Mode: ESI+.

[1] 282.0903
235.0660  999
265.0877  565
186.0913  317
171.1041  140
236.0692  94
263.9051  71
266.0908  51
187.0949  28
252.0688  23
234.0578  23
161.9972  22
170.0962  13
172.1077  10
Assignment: Reads as metal adduct ion. Estimated probability 0.52. Retention time: 1.2 min.

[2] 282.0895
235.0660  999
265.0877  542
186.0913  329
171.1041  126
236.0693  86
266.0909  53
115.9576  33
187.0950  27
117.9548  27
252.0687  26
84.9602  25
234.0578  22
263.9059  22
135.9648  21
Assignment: Reads as metal adduct ion. Estimated probability 0.52. Retention time: 3.9 min.

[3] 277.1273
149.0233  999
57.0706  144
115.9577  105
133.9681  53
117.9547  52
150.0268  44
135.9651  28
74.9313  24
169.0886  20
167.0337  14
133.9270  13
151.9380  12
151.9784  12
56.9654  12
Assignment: Best ion formula, uncertain: C12H21O7+. Estimated probability 0.61. Retention time: 4.7 min.
Annotated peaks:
m/z 149.0233 C8H5O3+
m/z 57.0706 C4H9+

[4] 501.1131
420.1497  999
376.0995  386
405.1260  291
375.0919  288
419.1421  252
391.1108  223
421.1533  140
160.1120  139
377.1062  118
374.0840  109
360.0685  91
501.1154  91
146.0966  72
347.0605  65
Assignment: Best ion formula, uncertain: C24H25N2O6S2+. Estimated probability 0.69. Retention time: 5.1 min.
Annotated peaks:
m/z 501.1154 C24H25N2O6S2+ precursor
m/z 405.1260 C20H23NO6S+•
m/z 391.1108 C19H21NO6S+•
m/z 377.1062 C19H21O6S+
m/z 376.0995 C19H20O6S+•
m/z 375.0919 C19H19O6S+
m/z 374.0840 C19H18O6S+•
m/z 347.0605 C17H15O6S+
m/z 160.1120 C11H14N+
m/z 146.0966 C10H12N+

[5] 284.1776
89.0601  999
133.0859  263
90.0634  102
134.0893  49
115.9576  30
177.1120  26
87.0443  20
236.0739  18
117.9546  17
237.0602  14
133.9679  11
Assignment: Likely Hexaethylene glycol, OCCOCCOCCOCCOCCOCCO (C12H26O7, [M+H]+). Class: Organooxygen compounds. The selected precursor is its M+1 isotope peak. Estimated probability 0.77. Retention time: 6.1 min.

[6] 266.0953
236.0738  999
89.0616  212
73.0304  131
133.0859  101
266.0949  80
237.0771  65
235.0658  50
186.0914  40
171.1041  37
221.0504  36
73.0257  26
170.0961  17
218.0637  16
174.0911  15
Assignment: Best ion formula, uncertain: C12H16N3O2S+. A better scan would help confirm this. Retention time: 6.8 min.

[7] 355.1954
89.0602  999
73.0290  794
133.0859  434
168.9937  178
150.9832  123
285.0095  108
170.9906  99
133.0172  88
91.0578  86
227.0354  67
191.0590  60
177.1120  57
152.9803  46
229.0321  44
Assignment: Ion C15H31O9+, likely [M+H]+ of C15H30O9; structure open. Class: Carboxylic acids and derivatives. Estimated probability 0.83. Retention time: 7.5 min.
Structure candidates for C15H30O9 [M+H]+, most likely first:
O=C(O)CCOCCOCCOCCOCCOCCOCCO: 0.23
O=COCCOCCOCCOCCOCCOCCOCCO (in silico): 0.09
COC(=O)COCCOCCOCCOCCOCCOCCO: 0.04
something else: 0.64
Annotated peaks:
m/z 177.1120 C8H17O4+
m/z 133.0859 C6H13O3+
m/z 89.0602 C4H9O2+
m/z 73.0290 C3H5O2+

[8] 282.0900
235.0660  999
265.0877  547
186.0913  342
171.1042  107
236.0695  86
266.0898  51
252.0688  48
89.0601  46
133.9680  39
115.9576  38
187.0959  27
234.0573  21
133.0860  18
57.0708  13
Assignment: Reads as metal adduct ion. Estimated probability 0.52. Retention time: 8.2 min.

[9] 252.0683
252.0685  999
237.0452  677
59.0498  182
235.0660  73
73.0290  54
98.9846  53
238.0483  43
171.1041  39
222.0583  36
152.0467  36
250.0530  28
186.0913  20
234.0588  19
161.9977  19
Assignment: The ion is C12H14NO3S+. Retention time: 8.4 min.

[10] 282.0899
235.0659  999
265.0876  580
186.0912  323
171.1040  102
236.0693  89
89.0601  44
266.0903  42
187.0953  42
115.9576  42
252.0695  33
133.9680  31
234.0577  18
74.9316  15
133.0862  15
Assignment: Reads as metal adduct ion. Estimated probability 0.52. Retention time: 8.8 min.

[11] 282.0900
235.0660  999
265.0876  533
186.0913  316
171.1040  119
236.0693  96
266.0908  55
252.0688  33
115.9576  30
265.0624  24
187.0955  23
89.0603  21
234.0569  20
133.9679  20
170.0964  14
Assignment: Reads as metal adduct ion. Estimated probability 0.52. Retention time: 9.5 min.

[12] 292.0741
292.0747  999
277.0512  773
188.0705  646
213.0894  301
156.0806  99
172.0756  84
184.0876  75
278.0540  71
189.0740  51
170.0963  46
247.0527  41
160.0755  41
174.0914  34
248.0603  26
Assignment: Ion C13H14N3O3S+, likely [M+H]+ of C13H13N3O3S; structure open. Estimated probability 0.92. Retention time: 10.3 min.
Annotated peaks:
m/z 292.0747 C13H14N3O3S+ precursor
m/z 213.0894 C12H11N3O+•
m/z 188.0705 C11H10NO2+
m/z 184.0876 C11H10N3+
m/z 172.0756 C11H10NO+
m/z 170.0963 C12H12N+
m/z 160.0755 C10H10NO+
m/z 156.0806 C11H10N+

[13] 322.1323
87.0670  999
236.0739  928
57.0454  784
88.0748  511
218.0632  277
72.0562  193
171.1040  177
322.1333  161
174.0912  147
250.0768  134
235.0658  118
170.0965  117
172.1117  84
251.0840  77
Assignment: Tentatively CN=C(N)NNS(=O)(=O)c1cccc2c(N(C)C)cccc12 or a related isomer (C14H19N5O2S, [M+H]+). Class: Naphthalenes. Estimated probability 0.52. Retention time: 10.6 min.
Structure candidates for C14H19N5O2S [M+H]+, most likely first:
CN=C(N)NNS(=O)(=O)c1cccc2c(N(C)C)cccc12: 0.37
CC(=NN)NNS(=O)(=O)c1cccc2c(N(C)C)cccc12 (in silico): 0.05
something else: 0.58
Annotated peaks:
m/z 322.1333 C14H20N5O2S+ precursor
m/z 250.0768 C10H12N5OS+ loss of C4H8O
m/z 235.0658 C10H11N4OS+ loss of C4H9NO
m/z 172.1117 C12H14N+
m/z 170.0965 C12H12N+
m/z 57.0454 C2H5N2+

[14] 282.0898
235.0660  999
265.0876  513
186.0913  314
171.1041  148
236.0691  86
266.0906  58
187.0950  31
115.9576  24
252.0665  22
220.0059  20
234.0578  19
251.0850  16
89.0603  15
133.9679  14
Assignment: Reads as metal adduct ion. Estimated probability 0.52. Retention time: 10.7 min.

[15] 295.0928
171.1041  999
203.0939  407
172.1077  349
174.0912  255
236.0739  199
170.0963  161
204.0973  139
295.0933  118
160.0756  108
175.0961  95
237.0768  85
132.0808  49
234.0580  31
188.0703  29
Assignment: Ion C13H16N3O3S+, likely [M+H]+ of C13H15N3O3S; structure open. The selected precursor is its M+1 isotope peak. Estimated probability 0.78. Retention time: 11.3 min.

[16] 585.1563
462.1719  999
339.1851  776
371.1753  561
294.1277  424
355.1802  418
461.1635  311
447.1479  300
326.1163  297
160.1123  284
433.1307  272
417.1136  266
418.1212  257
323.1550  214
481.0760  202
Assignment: By mass alone: 160.1123 C11H14N+. Tentative formulas, best first: C25H33N2O10S2+, score 0.17. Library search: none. Retention time: 11.6 min.

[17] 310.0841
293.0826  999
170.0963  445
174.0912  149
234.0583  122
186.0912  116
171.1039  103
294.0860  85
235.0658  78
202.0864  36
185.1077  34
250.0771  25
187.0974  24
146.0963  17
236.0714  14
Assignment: Likely calcium adduct ion: CaC9H21N3O4Cl+. Estimated probability 0.51. Retention time: 12.1 min.

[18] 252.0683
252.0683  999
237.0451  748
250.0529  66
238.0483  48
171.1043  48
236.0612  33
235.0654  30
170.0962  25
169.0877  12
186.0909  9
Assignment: The ion is C12H14NO3S+. A better scan would help confirm this. Retention time: 12.5 min.

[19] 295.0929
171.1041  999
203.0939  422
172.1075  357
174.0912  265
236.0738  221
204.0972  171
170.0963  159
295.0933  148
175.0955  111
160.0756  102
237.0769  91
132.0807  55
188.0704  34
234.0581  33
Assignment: Ion C13H16N3O3S+, likely [M+H]+ of C13H15N3O3S; structure open. The selected precursor is its M+1 isotope peak. Estimated probability 0.84. Retention time: 13.9 min.

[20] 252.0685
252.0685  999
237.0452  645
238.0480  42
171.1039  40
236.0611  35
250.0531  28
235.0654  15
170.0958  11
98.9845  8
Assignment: The ion is C12H14NO3S+. Retention time: 14.5 min.

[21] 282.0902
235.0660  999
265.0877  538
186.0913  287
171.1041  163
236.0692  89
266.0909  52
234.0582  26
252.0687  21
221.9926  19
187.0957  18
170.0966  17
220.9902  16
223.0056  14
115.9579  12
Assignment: Reads as metal adduct ion. Estimated probability 0.52. Retention time: 14.9 min.

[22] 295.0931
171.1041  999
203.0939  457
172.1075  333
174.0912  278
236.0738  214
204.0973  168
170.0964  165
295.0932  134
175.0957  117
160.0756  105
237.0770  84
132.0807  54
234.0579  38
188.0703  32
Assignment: Ion C13H16N3O3S+, likely [M+H]+ of C13H15N3O3S; structure open. Class: Naphthalenes. The selected precursor is its M+1 isotope peak. Estimated probability 0.89. Retention time: 15.1 min.

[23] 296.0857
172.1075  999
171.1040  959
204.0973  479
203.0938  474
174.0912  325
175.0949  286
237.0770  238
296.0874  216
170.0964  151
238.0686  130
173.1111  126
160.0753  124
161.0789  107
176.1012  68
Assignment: By mass alone: 170.0964 C12H12N+. Formula: undetermined. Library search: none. Retention time: 15.2 min.

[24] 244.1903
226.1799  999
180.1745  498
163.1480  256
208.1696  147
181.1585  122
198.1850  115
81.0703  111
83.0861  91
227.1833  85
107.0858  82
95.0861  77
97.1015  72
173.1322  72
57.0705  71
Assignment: Ion C13H26NO3+, likely [M+H]+ of C13H25NO3; structure open. Class: Fatty Acyls. Estimated probability 0.98. Retention time: 15.3 min.
Structure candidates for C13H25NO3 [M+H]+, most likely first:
13-amino-13-oxotridecanoic acid, NC(=O)CCCCCCCCCCCC(=O)O (in silico): 0.21
something else: 0.79
Annotated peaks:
m/z 208.1696 C13H22NO+ loss of 2 H2O
m/z 198.1850 C12H24NO+ loss of CH2O2
m/z 181.1585 C12H21O+ loss of CH5NO2
m/z 180.1745 C12H22N+ loss of CH2O2 + H2O
m/z 173.1322 C13H17+ loss of H9NO3
m/z 163.1480 C12H19+ loss of CH7NO3
m/z 107.0858 C8H11+
m/z 97.1015 C7H13+
m/z 95.0861 C7H11+
m/z 83.0861 C6H11+
m/z 81.0703 C6H9+
m/z 57.0705 C4H9+

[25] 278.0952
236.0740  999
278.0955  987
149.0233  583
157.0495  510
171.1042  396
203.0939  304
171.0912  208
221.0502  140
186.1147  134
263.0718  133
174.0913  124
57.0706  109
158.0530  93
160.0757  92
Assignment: Ion C13H16N3O2S+, likely [M+H]+ of C13H15N3O2S; structure open. Class: Naphthalenes. Estimated probability 0.82. Retention time: 15.5 min.
Structure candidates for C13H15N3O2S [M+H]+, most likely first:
C=NNS(=O)(=O)c1cccc2c(N(C)C)cccc12: 0.43
something else: 0.57
Annotated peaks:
m/z 278.0955 C13H16N3O2S+ precursor
m/z 236.0740 C12H14NO2S+ loss of CH2N2
m/z 203.0939 C12H13NO2+•
m/z 160.0757 C10H10NO+
m/z 57.0706 C4H9+

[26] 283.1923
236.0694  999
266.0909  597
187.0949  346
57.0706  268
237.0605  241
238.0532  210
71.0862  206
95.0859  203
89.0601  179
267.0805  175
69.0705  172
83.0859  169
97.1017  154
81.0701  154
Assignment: By mass alone: 97.1017 C7H13+, 95.0859 C7H11+, 89.0601 C4H9O2+, 83.0859 C6H11+, 81.0701 C6H9+, 71.0862 C5H11+, 69.0705 C5H9+, 57.0706 C4H9+. Commonly read as 89.0601 (polyethylene glycol unit), though other structures fit. Formula: undetermined. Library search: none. Retention time: 15.6 min.

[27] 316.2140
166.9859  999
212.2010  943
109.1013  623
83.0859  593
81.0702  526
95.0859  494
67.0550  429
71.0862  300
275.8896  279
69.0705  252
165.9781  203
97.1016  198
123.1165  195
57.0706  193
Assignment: By mass alone: 109.1013 C8H13+, 97.1016 C7H13+, 95.0859 C7H11+, 83.0859 C6H11+, 81.0702 C6H9+, 71.0862 C5H11+, 69.0705 C5H9+, 67.0550 C5H7+, 57.0706 C4H9+. Formula: undetermined. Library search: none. Retention time: 15.6 min.

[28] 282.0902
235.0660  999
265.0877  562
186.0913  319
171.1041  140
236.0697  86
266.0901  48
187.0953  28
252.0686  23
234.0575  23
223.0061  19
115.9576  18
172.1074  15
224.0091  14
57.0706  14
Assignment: Reads as metal adduct ion. Estimated probability 0.52. Retention time: 15.9 min.

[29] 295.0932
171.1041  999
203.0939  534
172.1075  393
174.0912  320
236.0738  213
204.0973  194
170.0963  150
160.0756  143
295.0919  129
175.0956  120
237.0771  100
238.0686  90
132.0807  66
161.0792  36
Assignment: Ion C13H16N3O3S+, likely [M+H]+ of C13H15N3O3S; structure open. Class: Naphthalenes. The selected precursor is its M+1 isotope peak. Estimated probability 0.87. Retention time: 16.6 min.

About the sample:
Source given for the study: environmental samples
Material: fracking fluid
Method: carbonyl derivatization
Title: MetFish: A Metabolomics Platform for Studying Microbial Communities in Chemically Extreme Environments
